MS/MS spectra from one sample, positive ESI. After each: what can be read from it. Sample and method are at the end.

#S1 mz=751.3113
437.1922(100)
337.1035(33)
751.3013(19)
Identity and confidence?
Formula candidates: C44H47O11+ (score 0.17, explains 80%). It comes off at 43 s.

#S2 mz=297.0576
116.0535(100) C5H10NS+ (loss of C4H7NO5S)
148.0248(56)
297.0591(36) C9H17N2O5S2+ (precursor)
88.0224(29) C3H6NS+
59.9929(12)
72.0826(5)
Best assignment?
Ion formula probably C9H17N2O5S2+. It comes off at 46 s.

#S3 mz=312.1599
312.1597(100) C19H22NO3+ (precursor)
227.0702(63) C14H11O3+ (loss of C5H11N)
169.0644(43) C12H9O+ (loss of C7H13NO2)
141.0698(30) C11H9+ (loss of C8H13NO3)
197.0617(20)
199.0753(14) C13H11O2+ (loss of C6H11NO)
112.0755(11) C6H10NO+
164.1083(5)
277.2101(5)
69.0716(4)
115.0542(4) C9H7+ (loss of C10H15NO3)
295.1673(3)
131.0488(3) C9H7O+ (loss of C10H15NO2)
What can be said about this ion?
Likely Piperettine, O=C(C=CC=CC=Cc1ccc2c(c1)OCO2)N1CCCCC1 (C19H21NO3, [M+H]+). It comes off at 47 s.
Structure candidates for C19H21NO3 [M+H]+, most likely first: Piperettine, O=C(C=CC=CC=Cc1ccc2c(c1)OCO2)N1CCCCC1 (0.71); not listed (0.29)

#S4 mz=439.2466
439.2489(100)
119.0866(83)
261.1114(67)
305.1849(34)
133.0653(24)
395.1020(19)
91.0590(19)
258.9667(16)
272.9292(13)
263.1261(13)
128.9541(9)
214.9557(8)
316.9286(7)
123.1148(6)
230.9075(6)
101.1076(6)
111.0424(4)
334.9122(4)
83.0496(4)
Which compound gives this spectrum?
Fragments with one fitting formula: 119.0866 C9H11+, 101.1076 C5H13N2+. It comes off at 60 s.

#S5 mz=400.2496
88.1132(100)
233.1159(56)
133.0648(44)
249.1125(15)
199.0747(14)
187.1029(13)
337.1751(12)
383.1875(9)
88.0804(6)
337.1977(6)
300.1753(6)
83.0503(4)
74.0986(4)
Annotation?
Fragments with one fitting formula: 88.1132 C5H14N+. Formula candidates: C24H34NO4+ (score 0.27, explains 67%). It comes off at 65 s.

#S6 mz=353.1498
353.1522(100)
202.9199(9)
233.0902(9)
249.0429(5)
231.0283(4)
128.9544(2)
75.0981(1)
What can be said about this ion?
Ion formula probably C20H21N2O4+. It comes off at 67 s.

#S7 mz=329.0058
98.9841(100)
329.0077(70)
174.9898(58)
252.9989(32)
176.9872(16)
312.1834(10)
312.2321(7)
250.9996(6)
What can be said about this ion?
Formula candidates: C9H12N2NaO6P2+ (score 0.12, explains 84%). It comes off at 80 s.

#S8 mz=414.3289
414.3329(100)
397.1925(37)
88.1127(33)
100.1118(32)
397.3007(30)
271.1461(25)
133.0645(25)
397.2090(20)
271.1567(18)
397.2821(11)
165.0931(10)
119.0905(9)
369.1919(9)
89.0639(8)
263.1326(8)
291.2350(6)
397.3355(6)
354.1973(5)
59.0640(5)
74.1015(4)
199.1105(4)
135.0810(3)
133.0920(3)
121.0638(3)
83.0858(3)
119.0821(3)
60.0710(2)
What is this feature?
Fragments with one fitting formula: 135.0810 C9H11O+, 100.1118 C6H14N+, 88.1127 C5H14N+, 83.0858 C6H11+. It comes off at 88 s.

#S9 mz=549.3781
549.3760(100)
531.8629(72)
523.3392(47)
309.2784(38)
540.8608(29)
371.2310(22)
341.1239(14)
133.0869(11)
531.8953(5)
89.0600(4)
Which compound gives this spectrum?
Fragments with one fitting formula: 133.0869 C6H13O3+, 89.0600 C4H9O2+. It comes off at 89 s.

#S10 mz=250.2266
250.2282(100) C15H28N3+ (precursor)
208.1806(37) C12H22N3+ (loss of C3H6)
166.1338(34) C9H16N3+ (loss of C6H12)
124.0894(10)
167.1519(7)
215.1233(5)
67.0581(4)
124.0812(2)
Identity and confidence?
Likely formula C15H27N3 ([M+H]+, ion C15H28N3+). A better scan would help confirm this. It comes off at 90 s.

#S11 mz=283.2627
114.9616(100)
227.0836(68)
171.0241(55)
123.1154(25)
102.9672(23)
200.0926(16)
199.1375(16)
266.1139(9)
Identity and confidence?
Ion formula probably C18H35O2+. It comes off at 92 s.

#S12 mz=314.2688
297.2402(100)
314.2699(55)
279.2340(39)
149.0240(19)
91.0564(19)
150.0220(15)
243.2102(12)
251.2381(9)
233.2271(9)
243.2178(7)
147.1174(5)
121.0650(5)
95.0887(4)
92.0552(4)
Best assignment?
Composition C18H36NO3+; not identified further. A better scan would help confirm this. It comes off at 93 s.

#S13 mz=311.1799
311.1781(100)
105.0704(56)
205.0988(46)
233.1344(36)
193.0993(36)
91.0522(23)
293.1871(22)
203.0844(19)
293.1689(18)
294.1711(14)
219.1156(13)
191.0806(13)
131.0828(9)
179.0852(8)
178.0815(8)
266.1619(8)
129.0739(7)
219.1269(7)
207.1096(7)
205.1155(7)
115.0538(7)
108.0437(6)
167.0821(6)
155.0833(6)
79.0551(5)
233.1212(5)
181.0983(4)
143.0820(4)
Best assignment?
Neutral losses: H2O to 293.1689, C6H6 to 233.1344. Fragments with one fitting formula: 115.0538 C9H7+, 105.0704 C8H9+, 79.0551 C6H7+. It comes off at 96 s.

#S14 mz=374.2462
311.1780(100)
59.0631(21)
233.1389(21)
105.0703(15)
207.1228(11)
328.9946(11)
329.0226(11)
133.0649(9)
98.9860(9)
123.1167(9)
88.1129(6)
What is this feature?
Fragments with one fitting formula: 123.1167 C9H15+, 105.0703 C8H9+, 88.1129 C5H14N+. Formula candidates: C18H36N3O3S+ (score 0.09, explains 56%). It comes off at 96 s.

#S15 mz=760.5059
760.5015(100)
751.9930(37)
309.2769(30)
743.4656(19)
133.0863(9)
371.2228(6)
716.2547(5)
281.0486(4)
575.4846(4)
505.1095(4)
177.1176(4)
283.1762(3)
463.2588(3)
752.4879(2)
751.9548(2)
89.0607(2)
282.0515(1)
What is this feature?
Fragments with one fitting formula: 133.0863 C6H13O3+, 89.0607 C4H9O2+. It comes off at 99 s.

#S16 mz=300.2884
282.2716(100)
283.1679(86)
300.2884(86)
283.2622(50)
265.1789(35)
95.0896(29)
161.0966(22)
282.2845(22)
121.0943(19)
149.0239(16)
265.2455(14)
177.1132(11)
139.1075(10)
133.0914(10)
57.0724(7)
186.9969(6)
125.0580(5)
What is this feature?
Composition C18H38NO2+; not identified further. Some main peaks are unassigned, so the spectrum may be mixed. It comes off at 100 s.

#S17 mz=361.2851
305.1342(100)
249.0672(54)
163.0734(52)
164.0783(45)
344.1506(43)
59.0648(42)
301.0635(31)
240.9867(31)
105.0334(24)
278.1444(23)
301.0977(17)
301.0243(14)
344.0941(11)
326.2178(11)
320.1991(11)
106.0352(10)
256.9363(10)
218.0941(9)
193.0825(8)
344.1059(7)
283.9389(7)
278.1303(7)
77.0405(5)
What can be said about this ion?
Composition C22H37N2O2+; not identified further. This ion alone may not settle the call. Some main peaks are unassigned, so the spectrum may be mixed. It comes off at 106 s.

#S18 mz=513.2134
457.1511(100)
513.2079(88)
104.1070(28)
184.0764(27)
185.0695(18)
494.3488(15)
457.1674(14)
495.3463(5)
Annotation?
Neutral losses: C4H8 to 457.1511. Fragments with one fitting formula: 104.1070 C5H14NO+. It comes off at 114 s.

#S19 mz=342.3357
88.1129(100) C5H14N+
342.3383(30) C21H44NO2+ (precursor)
301.2054(17)
301.0805(9)
272.9456(6)
109.0999(5)
307.2700(4)
74.0998(4)
282.0406(4)
Annotation?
Ion formula probably C21H44NO2+. It comes off at 126 s.

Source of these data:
Sample origin: Homo sapiens
Material: white adipose tissue
Time: 7 days
Method: positive ion mode
Dose: 1 uM
Title: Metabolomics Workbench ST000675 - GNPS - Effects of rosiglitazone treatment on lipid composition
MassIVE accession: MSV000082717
